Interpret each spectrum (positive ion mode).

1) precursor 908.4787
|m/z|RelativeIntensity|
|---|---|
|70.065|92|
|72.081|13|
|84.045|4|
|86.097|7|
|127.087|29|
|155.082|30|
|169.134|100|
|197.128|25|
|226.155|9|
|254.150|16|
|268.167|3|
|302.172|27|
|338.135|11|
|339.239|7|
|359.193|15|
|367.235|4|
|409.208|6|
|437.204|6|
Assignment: Fragments with one fitting formula: 169.134 C9H17N2O+, 155.082 C7H11N2O2+, 127.087 C6H11N2O+, 86.097 C5H12N+, 72.081 C4H10N+, 70.065 C4H8N+. Often a marker: 70.065 (proline immonium); isomers are possible. Elutes at 5.6 min.

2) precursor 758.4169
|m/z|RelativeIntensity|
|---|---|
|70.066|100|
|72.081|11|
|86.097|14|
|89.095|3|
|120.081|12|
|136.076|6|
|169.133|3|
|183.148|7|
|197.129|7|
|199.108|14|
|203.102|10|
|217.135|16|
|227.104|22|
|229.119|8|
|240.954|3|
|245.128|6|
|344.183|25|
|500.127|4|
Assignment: Fragments with one fitting formula: 136.076 C8H10NO+, 120.081 C8H10N+, 86.097 C5H12N+, 72.081 C4H10N+, 70.066 C4H8N+. Often a marker: 70.066 (proline immonium); isomers are possible. Elutes at 5.6 min.

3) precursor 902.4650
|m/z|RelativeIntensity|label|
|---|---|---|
|70.066|85|C4H8N+|
|86.097|12|C5H12N+|
|115.087|3||
|120.081|46|C8H10N+|
|125.071|3||
|167.082|17|C8H11N2O2+|
|183.150|4|C10H19N2O+|
|184.109|11|C8H14N3O2+|
|195.076|8||
|201.124|7|C9H17N2O3+|
|212.103|41|C9H14N3O3+|
|217.098|3||
|229.155|100|C11H21N2O3+|
|309.147|5|C16H17N6O+|
|332.125|7||
|350.136|11||
|440.250|13||
|885.014|3||
Assignment: Tentatively CCC(C)C(NC(=O)C1CCCN1C(=O)C(CC(N)=O)NC(=O)C1CCCN1C(=O)C(NC(=O)C(CC(=O)O)NC(=O)C(CO)NC(=O)C(N)Cc1ccccc1)C(C)CC)C(=O)O or a related isomer (C42H63N9O13, [M+H]+). Class: Peptidomimetics. Confidence 0.51. Elutes at 5.5 min.
Candidates for C42H63N9O13 [M+H]+, with the chance of each: CCC(C)C(NC(=O)C1CCCN1C(=O)C(CC(N)=O)NC(=O)C1CCCN1C(=O)C(NC(=O)C(CC(=O)O)NC(=O)C(CO)NC(=O)C(N)Cc1ccccc1)C(C)CC)C(=O)O: 0.28 | CCC(C)C(NC(=O)C(CC(=O)O)NC(=O)C(CO)NC(=O)C(N)Cc1ccccc1)C(=O)N1CCCC1C(=O)NC(CC(N)=O)C(=O)N1CCCC1C(=O)NC(CC(C)C)C(=O)O (in silico): 0.03 | none of these: 0.69

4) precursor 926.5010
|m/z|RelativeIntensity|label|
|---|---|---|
|70.066|100|C4H8N+|
|72.081|13|C4H10N+|
|86.097|7|C5H12N+|
|98.060|12|C5H8NO+|
|120.081|21|C8H10N+|
|126.055|7|C6H8NO2+|
|148.061|6|C5H10NO4+|
|169.134|22|C9H17N2O+|
|195.113|5|C10H15N2O2+|
|197.129|15|C10H17N2O2+|
|209.092|4||
|217.134|14|C13H17N2O+|
|233.166|4|C14H21N2O+|
|245.110|5||
|245.133|12||
|294.182|4||
|342.183|7|C19H24N3O3+|
|358.214|3||
Assignment: Tentatively CCC(C)C(NC(=O)C(Cc1ccccc1)NC(=O)C1CCCN1C(=O)C1CCCN1C(=O)C(N)C(C)C)C(=O)NC(CCC(N)=O)C(=O)N1CCCC1C(=O)NC(CCC(=O)O)C(=O)O or a related isomer (C45H67N9O12, [M+H]+). Confidence 0.52. Elutes at 5.5 min.
Candidates for C45H67N9O12 [M+H]+, with the chance of each: CCC(C)C(NC(=O)C(Cc1ccccc1)NC(=O)C1CCCN1C(=O)C1CCCN1C(=O)C(N)C(C)C)C(=O)NC(CCC(N)=O)C(=O)N1CCCC1C(=O)NC(CCC(=O)O)C(=O)O: 0.15 | CC(C)CC(NC(=O)C(Cc1ccccc1)NC(=O)C1CCCN1C(=O)C1CCCN1C(=O)C(N)C(C)C)C(=O)NC(CCC(N)=O)C(=O)N1CCCC1C(=O)NC(CCC(=O)O)C(=O)O (in silico): 0.04 | none of these: 0.81

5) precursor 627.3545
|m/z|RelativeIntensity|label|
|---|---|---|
|70.066|100|C4H8N+|
|72.081|12|C4H10N+|
|86.097|13|C5H12N+|
|110.072|4|C5H8N3+|
|116.071|8|C5H10NO2+|
|120.081|12|C8H10N+|
|127.087|17|C6H11N2O+|
|155.082|33|C7H11N2O2+|
|171.149|4||
|183.150|13|C10H19N2O+|
|199.145|4||
|217.134|19|C13H17N2O+|
|229.155|60|C11H21N2O3+|
|245.130|8||
|252.135|4|C12H18N3O3+|
|286.177|14|C13H24N3O4+|
|337.225|6||
|383.230|25|C18H31N4O5+|
Assignment: Likely Isoleucine, L-prolyl-phenylalanyl-prolylglycyl-prolyl-, CCC(C)C(NC(=O)C1CCCN1C(=O)CNC(=O)C1CCCN1C(=O)C(Cc1ccccc1)NC(=O)C1CCCN1)C(=O)O or a close isomer (C32H46N6O7, [M+H]+). Class: Polypeptides. Confidence 0.74. Elutes at 5.5 min.
Candidates for C32H46N6O7 [M+H]+, with the chance of each: Isoleucine, L-prolyl-phenylalanyl-prolylglycyl-prolyl-, CCC(C)C(NC(=O)C1CCCN1C(=O)CNC(=O)C1CCCN1C(=O)C(Cc1ccccc1)NC(=O)C1CCCN1)C(=O)O: 0.74 | none of these: 0.26

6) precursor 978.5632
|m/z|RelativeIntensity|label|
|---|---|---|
|70.066|100|C4H8N+|
|86.097|11|C5H12N+|
|98.060|7|C5H8NO+|
|101.071|3||
|115.087|16|C5H11N2O+|
|126.055|5|C6H8NO2+|
|173.129|7|C8H17N2O2+|
|183.150|3||
|198.124|6|C9H16N3O2+|
|200.140|3||
|226.084|3||
|226.119|44|C10H16N3O3+|
|229.155|52|C11H21N2O3+|
|312.167|5||
|323.135|4||
|326.207|88|C16H28N3O4+|
|340.162|26||
|453.245|4||
Assignment: Best ion formula, uncertain: C45H76N11O13+. Confidence 0.59. Elutes at 5.6 min.

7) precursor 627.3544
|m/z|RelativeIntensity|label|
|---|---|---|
|70.066|100|C4H8N+|
|72.081|9|C4H10N+|
|84.081|5|C5H10N+|
|86.097|19|C5H12N+|
|116.071|8|C5H10NO2+|
|120.081|17|C8H10N+|
|127.087|16|C6H11N2O+|
|129.103|4||
|155.082|32|C7H11N2O2+|
|183.149|24|C10H19N2O+|
|185.093|5|C8H13N2O3+|
|211.144|6|C11H19N2O2+|
|217.134|11|C13H17N2O+|
|229.155|8|C11H21N2O3+|
|240.170|4||
|245.130|5||
|302.173|12||
|337.224|8|C17H29N4O3+|
Assignment: Likely Isoleucine, L-prolyl-phenylalanyl-prolylglycyl-prolyl-, CCC(C)C(NC(=O)C1CCCN1C(=O)CNC(=O)C1CCCN1C(=O)C(Cc1ccccc1)NC(=O)C1CCCN1)C(=O)O or a close isomer (C32H46N6O7, [M+H]+). Confidence 0.71. Elutes at 5.4 min.
Candidates for C32H46N6O7 [M+H]+, with the chance of each: Isoleucine, L-prolyl-phenylalanyl-prolylglycyl-prolyl-, CCC(C)C(NC(=O)C1CCCN1C(=O)CNC(=O)C1CCCN1C(=O)C(Cc1ccccc1)NC(=O)C1CCCN1)C(=O)O: 0.71 | none of these: 0.29

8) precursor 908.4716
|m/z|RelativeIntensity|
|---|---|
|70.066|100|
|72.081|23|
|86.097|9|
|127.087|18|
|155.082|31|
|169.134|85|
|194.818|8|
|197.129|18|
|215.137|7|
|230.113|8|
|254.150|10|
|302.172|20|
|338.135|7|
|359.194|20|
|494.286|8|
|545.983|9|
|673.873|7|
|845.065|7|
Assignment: Fragments with one fitting formula: 169.134 C9H17N2O+, 155.082 C7H11N2O2+, 127.087 C6H11N2O+, 86.097 C5H12N+, 72.081 C4H10N+, 70.066 C4H8N+. Often a marker: 70.066 (proline immonium); isomers are possible. Elutes at 5.7 min.

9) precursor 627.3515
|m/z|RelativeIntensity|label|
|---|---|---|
|70.066|100|C4H8N+|
|72.081|10|C4H10N+|
|86.097|12|C5H12N+|
|110.071|3||
|116.071|3||
|120.081|11|C8H10N+|
|127.087|17|C6H11N2O+|
|129.102|3||
|155.082|27|C7H11N2O2+|
|171.149|4||
|183.150|10|C10H19N2O+|
|199.143|4||
|211.144|3||
|217.135|12||
|229.155|54|C11H21N2O3+|
|245.130|6|C14H17N2O2+|
|286.177|8|C13H24N3O4+|
|383.228|16|C18H31N4O5+|
Assignment: Likely Isoleucine, L-prolyl-phenylalanyl-prolylglycyl-prolyl-, CCC(C)C(NC(=O)C1CCCN1C(=O)CNC(=O)C1CCCN1C(=O)C(Cc1ccccc1)NC(=O)C1CCCN1)C(=O)O or a close isomer (C32H46N6O7, [M+H]+). Confidence 0.74. Elutes at 5.5 min.
Candidates for C32H46N6O7 [M+H]+, with the chance of each: Isoleucine, L-prolyl-phenylalanyl-prolylglycyl-prolyl-, CCC(C)C(NC(=O)C1CCCN1C(=O)CNC(=O)C1CCCN1C(=O)C(Cc1ccccc1)NC(=O)C1CCCN1)C(=O)O: 0.74 | none of these: 0.26

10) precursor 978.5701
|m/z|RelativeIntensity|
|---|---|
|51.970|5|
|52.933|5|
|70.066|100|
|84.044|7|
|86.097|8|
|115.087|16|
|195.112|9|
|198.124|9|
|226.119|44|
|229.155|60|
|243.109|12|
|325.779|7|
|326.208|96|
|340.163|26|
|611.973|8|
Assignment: Fragments with one fitting formula: 115.087 C5H11N2O+, 86.097 C5H12N+, 84.044 C4H6NO+, 70.066 C4H8N+. Often a marker: 70.066 (proline immonium); isomers are possible. Elutes at 5.7 min.

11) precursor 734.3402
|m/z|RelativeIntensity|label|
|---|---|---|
|70.029|41|C3H4NO+|
|70.065|100|C4H8N+|
|84.045|40|C4H6NO+|
|86.097|73|C5H12N+|
|101.071|24|C4H9N2O+|
|116.071|57|C5H10NO2+|
|120.081|81|C8H10N+|
|129.066|23|C5H9N2O2+|
|133.061|24|C4H9N2O3+|
|147.077|18|C5H11N2O3+|
|185.056|30|C7H9N2O4+|
|198.088|16|C8H12N3O3+|
|230.077|19|C8H12N3O5+|
|233.166|28|C14H21N2O+|
|244.093|30|C9H14N3O5+|
|248.088|37|C8H14N3O6+|
|262.104|17||
|359.120|31|C13H19N4O8+|
Assignment: Best ion formula, uncertain: C33H48N7O12+. Confidence 0.81. Elutes at 5.5 min.

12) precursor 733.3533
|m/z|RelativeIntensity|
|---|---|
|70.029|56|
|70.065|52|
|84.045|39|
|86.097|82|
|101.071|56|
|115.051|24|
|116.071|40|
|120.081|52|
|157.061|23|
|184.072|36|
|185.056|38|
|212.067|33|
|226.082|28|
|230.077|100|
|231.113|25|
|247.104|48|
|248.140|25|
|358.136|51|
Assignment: Fragments with one fitting formula: 157.061 C6H9N2O3+, 120.081 C8H10N+, 116.071 C5H10NO2+, 115.051 C4H7N2O2+, 101.071 C4H9N2O+, 86.097 C5H12N+, 84.045 C4H6NO+, 70.065 C4H8N+, 70.029 C3H4NO+. Often a marker: 120.081 (phenylalanine immonium), 84.045 (glutamate or glutamine fragment), 70.065 (proline immonium); isomers are possible. Elutes at 5.4 min.

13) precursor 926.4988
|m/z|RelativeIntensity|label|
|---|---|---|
|70.066|100|C4H8N+|
|72.081|15|C4H10N+|
|86.097|16|C5H12N+|
|98.060|11|C5H8NO+|
|120.081|19|C8H10N+|
|149.084|7||
|169.134|23|C9H17N2O+|
|195.113|6|C10H15N2O2+|
|197.128|11|C10H17N2O2+|
|217.134|12|C13H17N2O+|
|227.103|6|C10H15N2O4+|
|244.130|8||
|245.132|10||
|249.990|6||
|342.180|8|C15H20N9O+|
|465.042|6||
|657.544|6||
|750.530|6|C42H68N7O5+|
Assignment: Tentatively CCC(C)C(NC(=O)C(Cc1ccccc1)NC(=O)C1CCCN1C(=O)C1CCCN1C(=O)C(N)C(C)C)C(=O)NC(CCC(N)=O)C(=O)N1CCCC1C(=O)NC(CCC(=O)O)C(=O)O or a related isomer (C45H67N9O12, [M+H]+). Confidence 0.52. Elutes at 5.5 min.
Candidates for C45H67N9O12 [M+H]+, with the chance of each: CCC(C)C(NC(=O)C(Cc1ccccc1)NC(=O)C1CCCN1C(=O)C1CCCN1C(=O)C(N)C(C)C)C(=O)NC(CCC(N)=O)C(=O)N1CCCC1C(=O)NC(CCC(=O)O)C(=O)O: 0.15 | CC(C)CC(NC(=O)C(Cc1ccccc1)NC(=O)C1CCCN1C(=O)C1CCCN1C(=O)C(N)C(C)C)C(=O)NC(CCC(N)=O)C(=O)N1CCCC1C(=O)NC(CCC(=O)O)C(=O)O (in silico): 0.04 | none of these: 0.81

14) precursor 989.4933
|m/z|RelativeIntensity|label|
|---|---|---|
|70.065|74|C4H8N+|
|86.097|16|C5H12N+|
|91.891|6||
|120.081|12|C8H10N+|
|125.071|4|C6H9N2O+|
|167.081|12|C8H11N2O2+|
|184.108|8|C8H14N3O2+|
|195.076|10|C9H11N2O3+|
|207.113|44|C11H15N2O2+|
|212.103|37|C9H14N3O3+|
|229.155|100|C11H21N2O3+|
|235.108|6|C12H15N2O3+|
|309.144|5||
|387.352|4||
|394.684|4||
|440.251|17||
|508.216|5||
|534.331|5||
Assignment: Best ion formula, uncertain: C45H69N10O15+. Confidence 0.81. Elutes at 5.7 min.

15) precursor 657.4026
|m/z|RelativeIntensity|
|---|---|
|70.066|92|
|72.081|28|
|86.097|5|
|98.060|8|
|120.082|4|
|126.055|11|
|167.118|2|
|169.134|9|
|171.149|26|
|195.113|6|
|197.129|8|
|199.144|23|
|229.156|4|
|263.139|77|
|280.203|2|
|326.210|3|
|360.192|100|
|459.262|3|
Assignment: Fragments with one fitting formula: 171.149 C9H19N2O+, 169.134 C9H17N2O+, 126.055 C6H8NO2+, 98.060 C5H8NO+, 86.097 C5H12N+, 72.081 C4H10N+, 70.066 C4H8N+. Often a marker: 70.066 (proline immonium); isomers are possible. Elutes at 5.6 min.

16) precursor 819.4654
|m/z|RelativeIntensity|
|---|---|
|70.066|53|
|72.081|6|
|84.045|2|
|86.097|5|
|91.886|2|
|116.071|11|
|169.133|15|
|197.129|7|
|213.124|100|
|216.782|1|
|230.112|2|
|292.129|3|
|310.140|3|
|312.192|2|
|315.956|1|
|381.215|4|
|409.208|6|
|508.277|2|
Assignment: Fragments with one fitting formula: 169.133 C9H17N2O+, 116.071 C5H10NO2+, 86.097 C5H12N+, 72.081 C4H10N+, 70.066 C4H8N+. Often a marker: 70.066 (proline immonium); isomers are possible. Elutes at 5.6 min.

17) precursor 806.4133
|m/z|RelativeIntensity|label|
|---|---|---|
|70.066|98|C4H8N+|
|72.081|11|C4H10N+|
|84.044|4||
|86.097|10|C5H12N+|
|120.081|39|C8H10N+|
|131.068|3||
|131.080|3||
|141.102|8|C7H13N2O+|
|169.098|7|C8H13N2O2+|
|217.135|24|C13H17N2O+|
|219.150|16|C13H19N2O+|
|229.154|9||
|230.114|5|C9H16N3O4+|
|245.113|100|C10H17N2O5+|
|247.143|5||
|352.956|4||
|489.238|4|C29H33N2O5+|
Assignment: Likely CC(NC(=O)C(NC(=O)C(N)Cc1ccccc1)C(C)C)C(=O)N1CCCC1C(=O)NC(Cc1ccccc1)C(=O)N1CCCC1C(=O)NC(CCC(=O)O)C(=O)O or a close isomer (C41H55N7O10, [M+H]+). Confidence 0.74. Elutes at 5.6 min.
Candidates for C41H55N7O10 [M+H]+, with the chance of each: CC(NC(=O)C(NC(=O)C(N)Cc1ccccc1)C(C)C)C(=O)N1CCCC1C(=O)NC(Cc1ccccc1)C(=O)N1CCCC1C(=O)NC(CCC(=O)O)C(=O)O: 0.74 | none of these: 0.26

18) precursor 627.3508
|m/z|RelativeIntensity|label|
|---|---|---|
|70.066|100|C4H8N+|
|86.097|8|C5H12N+|
|120.081|8|C8H10N+|
|127.087|18|C6H11N2O+|
|155.082|27|C7H11N2O2+|
|157.097|5|C7H13N2O2+|
|183.149|15|C10H19N2O+|
|185.092|9|C8H13N2O3+|
|205.119|5|C8H17N2O4+|
|217.134|14|C13H17N2O+|
|229.155|44|C11H21N2O3+|
|244.129|4|C10H18N3O4+|
|245.130|6|C14H17N2O2+|
|286.176|9|C13H24N3O4+|
|298.190|5||
|302.172|21|C13H24N3O5+|
|337.223|6||
|383.229|22|C18H31N4O5+|
Assignment: Likely Isoleucine, L-prolyl-phenylalanyl-prolylglycyl-prolyl-, CCC(C)C(NC(=O)C1CCCN1C(=O)CNC(=O)C1CCCN1C(=O)C(Cc1ccccc1)NC(=O)C1CCCN1)C(=O)O or a close isomer (C32H46N6O7, [M+H]+). Confidence 0.73. Elutes at 5.4 min.
Candidates for C32H46N6O7 [M+H]+, with the chance of each: Isoleucine, L-prolyl-phenylalanyl-prolylglycyl-prolyl-, CCC(C)C(NC(=O)C1CCCN1C(=O)CNC(=O)C1CCCN1C(=O)C(Cc1ccccc1)NC(=O)C1CCCN1)C(=O)O: 0.73 | none of these: 0.27

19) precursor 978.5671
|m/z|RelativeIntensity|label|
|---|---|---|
|70.065|100|C4H8N+|
|86.096|8|C5H12N+|
|115.087|17|C5H11N2O+|
|126.056|6|C6H8NO2+|
|173.128|5|C8H17N2O2+|
|195.112|4|C10H15N2O2+|
|198.124|9|C9H16N3O2+|
|200.140|4||
|226.119|48|C10H16N3O3+|
|229.155|62|C11H21N2O3+|
|243.109|4||
|295.139|5||
|312.168|4||
|323.135|5||
|326.208|94|C16H28N3O4+|
|340.162|32||
|425.252|5||
|453.246|5||
Assignment: Best ion formula, uncertain: C45H76N11O13+. Confidence 0.59. Elutes at 5.6 min.

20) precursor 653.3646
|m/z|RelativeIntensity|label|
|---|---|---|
|70.066|100|C4H8N+|
|72.081|7|C4H10N+|
|84.044|6|C4H6NO+|
|86.097|20|C5H12N+|
|87.055|8|C3H7N2O+|
|101.071|8|C4H9N2O+|
|110.071|5|C5H8N3+|
|115.087|24|C5H11N2O+|
|120.081|8|C8H10N+|
|173.129|9|C8H17N2O2+|
|186.124|9|C8H16N3O2+|
|198.124|5|C9H16N3O2+|
|200.140|5|C9H18N3O2+|
|226.119|42|C10H16N3O3+|
|284.126|4||
|340.163|20||
|453.240|5||
|626.815|4||
Assignment: C29H49N8O9+; most likely C29H48N8O9 as [M+H]+. No structure assigned. Confidence 0.88. Elutes at 5.6 min.

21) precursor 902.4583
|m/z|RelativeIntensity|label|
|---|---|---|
|70.066|89|C4H8N+|
|86.097|9|C5H12N+|
|120.081|55|C8H10N+|
|125.071|3||
|167.082|15|C8H11N2O2+|
|183.149|5|C10H19N2O+|
|184.108|10|C8H14N3O2+|
|195.077|8|C9H11N2O3+|
|201.123|6|C9H17N2O3+|
|207.113|4|C11H15N2O2+|
|212.103|42|C9H14N3O3+|
|217.098|5|C12H13N2O2+|
|229.155|100|C11H21N2O3+|
|235.108|3||
|309.143|3||
|332.124|8|C16H18N3O5+|
|350.136|10||
|440.251|12||
Assignment: Tentatively CCC(C)C(NC(=O)C1CCCN1C(=O)C(CC(N)=O)NC(=O)C1CCCN1C(=O)C(NC(=O)C(CC(=O)O)NC(=O)C(CO)NC(=O)C(N)Cc1ccccc1)C(C)CC)C(=O)O or a related isomer (C42H63N9O13, [M+H]+). Confidence 0.51. Elutes at 5.4 min.
Candidates for C42H63N9O13 [M+H]+, with the chance of each: CCC(C)C(NC(=O)C1CCCN1C(=O)C(CC(N)=O)NC(=O)C1CCCN1C(=O)C(NC(=O)C(CC(=O)O)NC(=O)C(CO)NC(=O)C(N)Cc1ccccc1)C(C)CC)C(=O)O: 0.28 | CCC(C)C(NC(=O)C(CC(=O)O)NC(=O)C(CO)NC(=O)C(N)Cc1ccccc1)C(=O)N1CCCC1C(=O)NC(CC(N)=O)C(=O)N1CCCC1C(=O)NC(CC(C)C)C(=O)O (in silico): 0.03 | none of these: 0.69

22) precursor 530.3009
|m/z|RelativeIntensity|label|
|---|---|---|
|70.065|100|C4H8N+|
|72.081|6|C4H10N+|
|86.097|11|C5H12N+|
|110.071|2||
|116.071|5|C5H10NO2+|
|120.081|17|C8H10N+|
|127.087|33|C6H11N2O+|
|155.082|31|C7H11N2O2+|
|173.093|11|C7H13N2O3+|
|183.150|4|C10H19N2O+|
|201.123|2||
|213.123|2||
|217.134|4|C13H17N2O+|
|229.155|81|C11H21N2O3+|
|245.129|2||
|263.139|13|C14H19N2O3+|
|267.716|2||
|302.151|5|C16H20N3O3+|
Assignment: Tentatively CCC(C)C(NC(=O)C1CCCN1C(=O)CNC(=O)C1CCCN1C(=O)C(N)Cc1ccccc1)C(=O)O or a related isomer (C27H39N5O6, [M+H]+). Confidence 0.53. Elutes at 5.5 min.
Candidates for C27H39N5O6 [M+H]+, with the chance of each: CCC(C)C(NC(=O)C1CCCN1C(=O)CNC(=O)C1CCCN1C(=O)C(N)Cc1ccccc1)C(=O)O: 0.40 | CC(C)CC(NC(=O)C1CCCN1C(=O)CNC(=O)C1CCCN1C(=O)C(N)Cc1ccccc1)C(=O)O (in silico): 0.04 | none of these: 0.56

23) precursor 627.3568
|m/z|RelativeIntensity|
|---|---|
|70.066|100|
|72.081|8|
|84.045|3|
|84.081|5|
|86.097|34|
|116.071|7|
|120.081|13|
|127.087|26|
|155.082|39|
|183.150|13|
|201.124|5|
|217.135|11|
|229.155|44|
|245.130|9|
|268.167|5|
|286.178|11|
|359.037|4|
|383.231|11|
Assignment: Fragments with one fitting formula: 155.082 C7H11N2O2+, 127.087 C6H11N2O+, 120.081 C8H10N+, 116.071 C5H10NO2+, 86.097 C5H12N+, 72.081 C4H10N+, 70.066 C4H8N+. Often a marker: 86.097 (leucine or isoleucine immonium), 70.066 (proline immonium); isomers are possible. Elutes at 5.6 min.

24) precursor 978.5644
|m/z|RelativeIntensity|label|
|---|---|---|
|70.066|100|C4H8N+|
|86.097|12|C5H12N+|
|98.060|5|C5H8NO+|
|115.087|20|C5H11N2O+|
|173.129|7|C8H17N2O2+|
|183.149|6|C10H19N2O+|
|195.113|5|C10H15N2O2+|
|198.124|10|C9H16N3O2+|
|226.083|4||
|226.119|49|C10H16N3O3+|
|229.155|68|C11H21N2O3+|
|243.110|6||
|323.136|5||
|326.208|84|C16H28N3O4+|
|340.162|34||
|453.246|7||
|718.512|4||
|894.391|5||
Assignment: Best ion formula, uncertain: C45H76N11O13+. Confidence 0.59. Elutes at 5.7 min.

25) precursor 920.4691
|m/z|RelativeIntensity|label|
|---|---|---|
|70.065|100|C4H8N+|
|86.097|10|C5H12N+|
|127.087|8|C6H11N2O+|
|150.091|12|C9H12NO+|
|180.102|22|C10H14NO2+|
|199.108|18|C9H15N2O3+|
|216.124|10||
|217.134|21|C13H17N2O+|
|221.129|9|C12H17N2O2+|
|227.103|27|C10H15N2O4+|
|229.120|11|C11H13N6+|
|229.155|22|C11H21N2O3+|
|249.124|25|C13H17N2O3+|
|251.139|23|C13H19N2O3+|
|261.125|11|C14H17N2O3+|
|269.150|8|C13H21N2O4+|
|279.134|19|C14H19N2O4+|
|344.181|39|C15H26N3O6+|
Assignment: Best ion formula, uncertain: C42H66N9O14+. Another ion of the same compound would help confirm this. Confidence 0.59. Elutes at 5.4 min.

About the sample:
Organism or sample type: Bacteroides thetaiotaomicron
Instrument: Q Exactive
Preparation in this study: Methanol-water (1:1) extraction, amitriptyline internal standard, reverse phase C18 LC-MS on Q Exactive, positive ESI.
Extract: methanol-water (1:1)
Medium: diluted BHI
Setting: anaerobic
Strain: VPI-5482
Treatment: IQ
Material: culture supernatant
Time: 12 h
Dose: 100 uL
Method: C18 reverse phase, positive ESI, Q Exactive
Title: Bacteroides thetaiotaomicron
